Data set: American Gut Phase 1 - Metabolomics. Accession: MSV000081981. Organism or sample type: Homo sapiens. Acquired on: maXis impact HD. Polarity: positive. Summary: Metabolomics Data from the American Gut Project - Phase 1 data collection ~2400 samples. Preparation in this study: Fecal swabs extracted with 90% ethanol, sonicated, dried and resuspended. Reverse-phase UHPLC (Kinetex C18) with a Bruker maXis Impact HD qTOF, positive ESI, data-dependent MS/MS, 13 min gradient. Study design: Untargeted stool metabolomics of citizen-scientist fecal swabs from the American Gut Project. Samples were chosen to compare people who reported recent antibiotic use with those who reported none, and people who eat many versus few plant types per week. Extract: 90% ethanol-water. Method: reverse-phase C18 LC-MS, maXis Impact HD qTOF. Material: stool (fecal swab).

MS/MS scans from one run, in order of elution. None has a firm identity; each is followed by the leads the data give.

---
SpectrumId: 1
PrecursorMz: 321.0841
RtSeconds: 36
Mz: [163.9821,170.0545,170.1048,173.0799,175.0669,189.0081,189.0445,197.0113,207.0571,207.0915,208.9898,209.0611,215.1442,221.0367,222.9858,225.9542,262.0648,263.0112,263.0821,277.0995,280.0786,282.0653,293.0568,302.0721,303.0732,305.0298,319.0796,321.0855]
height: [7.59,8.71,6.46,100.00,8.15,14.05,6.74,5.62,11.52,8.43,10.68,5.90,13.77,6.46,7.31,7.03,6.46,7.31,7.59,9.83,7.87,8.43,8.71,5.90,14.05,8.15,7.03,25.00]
Best ion formula, uncertain: C16H14N2NaO4+.

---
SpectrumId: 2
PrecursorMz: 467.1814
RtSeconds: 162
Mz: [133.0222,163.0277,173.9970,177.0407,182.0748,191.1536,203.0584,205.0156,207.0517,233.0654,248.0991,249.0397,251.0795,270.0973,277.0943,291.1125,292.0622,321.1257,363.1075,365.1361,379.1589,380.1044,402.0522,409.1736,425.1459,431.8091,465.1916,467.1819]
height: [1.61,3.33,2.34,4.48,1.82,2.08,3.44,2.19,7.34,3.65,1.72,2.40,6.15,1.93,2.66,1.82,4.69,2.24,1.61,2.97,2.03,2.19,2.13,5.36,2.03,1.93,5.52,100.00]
No annotation.

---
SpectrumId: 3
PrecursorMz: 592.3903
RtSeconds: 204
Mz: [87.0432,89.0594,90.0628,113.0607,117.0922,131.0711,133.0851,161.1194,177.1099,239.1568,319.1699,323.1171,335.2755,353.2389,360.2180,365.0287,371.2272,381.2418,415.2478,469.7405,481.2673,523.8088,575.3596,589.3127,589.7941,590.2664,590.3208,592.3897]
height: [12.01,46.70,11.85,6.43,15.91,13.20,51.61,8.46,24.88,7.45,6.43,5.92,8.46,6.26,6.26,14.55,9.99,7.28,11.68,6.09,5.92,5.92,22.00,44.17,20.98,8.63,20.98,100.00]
Best ion formula, uncertain: C26H58NO13+.

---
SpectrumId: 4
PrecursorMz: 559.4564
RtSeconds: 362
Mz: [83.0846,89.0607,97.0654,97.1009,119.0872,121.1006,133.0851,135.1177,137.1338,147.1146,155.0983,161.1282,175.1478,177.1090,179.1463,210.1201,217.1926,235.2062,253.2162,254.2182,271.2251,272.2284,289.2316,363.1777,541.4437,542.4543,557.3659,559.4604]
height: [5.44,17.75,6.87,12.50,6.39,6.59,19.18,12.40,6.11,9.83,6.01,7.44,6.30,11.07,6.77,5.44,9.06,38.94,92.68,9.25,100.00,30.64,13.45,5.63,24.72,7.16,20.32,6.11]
ion: ["C6H11+",null,"C6H9O+","C7H13+",null,"C9H13+",null,null,null,null,null,null,"C13H19+",null,null,null,null,null,"C16H29O2+",null,"C16H31O3+",null,null,null,"C32H61O6+ (loss of H2O)",null,null,"C32H63O7+ (precursor)"]
Composition C32H63O7+; not identified further. A better scan would help confirm this.

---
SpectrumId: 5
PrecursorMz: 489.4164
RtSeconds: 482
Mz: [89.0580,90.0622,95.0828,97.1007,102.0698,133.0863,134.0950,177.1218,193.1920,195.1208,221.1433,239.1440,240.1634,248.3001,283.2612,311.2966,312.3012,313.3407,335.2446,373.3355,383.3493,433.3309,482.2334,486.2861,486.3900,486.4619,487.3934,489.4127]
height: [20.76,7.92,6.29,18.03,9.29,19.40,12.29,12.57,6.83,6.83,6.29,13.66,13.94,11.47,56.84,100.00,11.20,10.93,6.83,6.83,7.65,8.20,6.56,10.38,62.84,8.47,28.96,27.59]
Best ion formula, uncertain: C28H57O6+. A better scan would help confirm this.

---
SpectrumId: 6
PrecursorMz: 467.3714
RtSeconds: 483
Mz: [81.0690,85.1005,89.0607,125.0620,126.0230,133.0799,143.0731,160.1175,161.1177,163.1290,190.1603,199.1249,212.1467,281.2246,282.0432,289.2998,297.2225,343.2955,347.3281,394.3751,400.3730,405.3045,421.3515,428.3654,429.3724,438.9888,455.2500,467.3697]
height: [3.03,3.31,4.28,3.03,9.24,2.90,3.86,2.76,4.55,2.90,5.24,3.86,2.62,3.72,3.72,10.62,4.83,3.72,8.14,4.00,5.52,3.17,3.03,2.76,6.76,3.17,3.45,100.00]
Small ions: 85.1005 C6H13+, 81.0690 C6H9+.
